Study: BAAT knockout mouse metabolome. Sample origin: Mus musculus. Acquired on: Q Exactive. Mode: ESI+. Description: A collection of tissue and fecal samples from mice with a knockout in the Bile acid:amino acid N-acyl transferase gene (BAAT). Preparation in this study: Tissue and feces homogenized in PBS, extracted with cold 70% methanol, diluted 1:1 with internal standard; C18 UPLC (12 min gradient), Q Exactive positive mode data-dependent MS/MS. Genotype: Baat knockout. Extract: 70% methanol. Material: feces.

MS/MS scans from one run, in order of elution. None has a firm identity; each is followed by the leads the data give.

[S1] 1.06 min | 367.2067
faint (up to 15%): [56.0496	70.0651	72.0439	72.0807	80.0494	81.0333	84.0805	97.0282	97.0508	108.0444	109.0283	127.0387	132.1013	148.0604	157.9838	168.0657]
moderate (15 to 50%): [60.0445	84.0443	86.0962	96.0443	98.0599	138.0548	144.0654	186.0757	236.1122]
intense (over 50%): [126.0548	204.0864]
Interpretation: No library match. Formula candidates: C15H31N2O8+, score 0.48. By mass alone: 168.0657 C8H10NO3+, 144.0654 C6H10NO3+, 138.0548 C7H8NO2+, 126.0548 C6H8NO2+, 109.0283 C6H5O2+, 108.0444 C6H6NO+, 98.0599 C5H8NO+, 97.0282 C5H5O2+, 96.0443 C5H6NO+, 86.0962 C5H12N+, 84.0805 C5H10N+, 84.0443 C4H6NO+, 80.0494 C5H6N+, 70.0651 C4H8N+, 60.0445 C2H6NO+.

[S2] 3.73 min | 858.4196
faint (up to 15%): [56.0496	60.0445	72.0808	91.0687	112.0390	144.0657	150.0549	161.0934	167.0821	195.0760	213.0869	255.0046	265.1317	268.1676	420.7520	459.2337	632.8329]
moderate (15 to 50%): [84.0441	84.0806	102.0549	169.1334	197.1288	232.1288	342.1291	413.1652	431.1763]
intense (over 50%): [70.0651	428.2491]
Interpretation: C36H60N9O15+; most likely C36H59N9O15 as [M+H]+. No structure assigned. Class: Polypeptides.
Peaks: 56.0496: C3H6N+; 60.0445: C2H6NO+; 70.0651: C4H8N+; 72.0808: C4H10N+; 84.0441: C4H6NO+; 84.0806: C5H10N+; 102.0549: C4H8NO2+; 112.0390: C5H6NO2+; 144.0657: C6H10NO3+; 150.0549: C8H8NO2+; 167.0821: C8H11N2O2+; 169.1334: C9H17N2O+; 195.0760: C9H11N2O3+; 197.1288: C10H17N2O2+; 213.0869: C9H13N2O4+; 232.1288: C9H18N3O4+

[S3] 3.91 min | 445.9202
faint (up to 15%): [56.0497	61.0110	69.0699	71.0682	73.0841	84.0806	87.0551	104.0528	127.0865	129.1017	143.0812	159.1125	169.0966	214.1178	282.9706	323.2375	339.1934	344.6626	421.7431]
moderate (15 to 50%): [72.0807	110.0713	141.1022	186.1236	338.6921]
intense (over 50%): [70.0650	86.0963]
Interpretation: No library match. No formula scored well. By mass alone: 159.1125 C7H15N2O2+, 143.0812 C6H11N2O2+, 141.1022 C7H13N2O+, 127.0865 C6H11N2O+, 110.0713 C5H8N3+, 87.0551 C3H7N2O+, 86.0963 C5H12N+, 84.0806 C5H10N+, 72.0807 C4H10N+, 70.0650 C4H8N+, 69.0699 C5H9+, 56.0497 C3H6N+.
